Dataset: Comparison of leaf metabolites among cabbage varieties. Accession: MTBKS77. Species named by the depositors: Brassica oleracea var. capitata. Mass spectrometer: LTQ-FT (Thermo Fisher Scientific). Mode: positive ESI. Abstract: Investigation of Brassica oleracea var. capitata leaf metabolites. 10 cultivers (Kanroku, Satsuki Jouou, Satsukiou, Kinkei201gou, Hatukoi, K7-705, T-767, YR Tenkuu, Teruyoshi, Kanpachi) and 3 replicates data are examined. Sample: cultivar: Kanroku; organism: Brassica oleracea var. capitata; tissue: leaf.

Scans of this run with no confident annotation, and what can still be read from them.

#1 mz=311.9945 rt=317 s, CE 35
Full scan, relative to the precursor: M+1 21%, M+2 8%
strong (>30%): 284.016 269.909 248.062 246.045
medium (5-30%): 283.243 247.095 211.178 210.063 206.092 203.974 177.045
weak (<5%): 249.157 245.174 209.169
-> Reads as inorganic or metal-containing ion. This scan alone may not settle the call.

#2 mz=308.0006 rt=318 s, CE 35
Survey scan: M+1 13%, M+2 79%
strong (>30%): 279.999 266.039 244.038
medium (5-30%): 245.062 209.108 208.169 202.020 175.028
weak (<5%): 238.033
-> Reads as inorganic or metal-containing ion. This scan alone may not settle the call.

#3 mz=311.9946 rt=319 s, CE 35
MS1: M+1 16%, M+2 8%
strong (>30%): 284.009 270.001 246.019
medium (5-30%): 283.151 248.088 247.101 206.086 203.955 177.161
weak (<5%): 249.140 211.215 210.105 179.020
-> Reads as inorganic or metal-containing ion. This scan alone may not settle the call.

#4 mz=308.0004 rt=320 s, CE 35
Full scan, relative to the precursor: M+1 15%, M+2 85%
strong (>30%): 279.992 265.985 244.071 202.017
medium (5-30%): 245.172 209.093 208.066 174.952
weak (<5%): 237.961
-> Reads as inorganic or metal-containing ion.

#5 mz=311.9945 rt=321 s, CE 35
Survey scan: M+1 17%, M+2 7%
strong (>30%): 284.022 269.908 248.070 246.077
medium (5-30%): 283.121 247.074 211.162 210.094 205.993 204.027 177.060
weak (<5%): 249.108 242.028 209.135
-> Reads as inorganic or metal-containing ion. This scan alone may not settle the call.

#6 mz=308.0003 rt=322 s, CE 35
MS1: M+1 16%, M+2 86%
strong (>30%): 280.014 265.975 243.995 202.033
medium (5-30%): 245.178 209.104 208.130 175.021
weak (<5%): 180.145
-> Reads as inorganic or metal-containing ion. This scan alone may not settle the call.

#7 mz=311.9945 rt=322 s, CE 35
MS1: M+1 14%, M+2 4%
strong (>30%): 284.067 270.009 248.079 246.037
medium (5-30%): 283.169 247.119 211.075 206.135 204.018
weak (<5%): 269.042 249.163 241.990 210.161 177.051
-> Reads as inorganic or metal-containing ion. This scan alone may not settle the call.

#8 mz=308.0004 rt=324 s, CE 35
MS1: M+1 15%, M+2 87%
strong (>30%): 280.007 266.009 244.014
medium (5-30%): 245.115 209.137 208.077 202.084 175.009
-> Reads as inorganic or metal-containing ion. This scan alone may not settle the call.
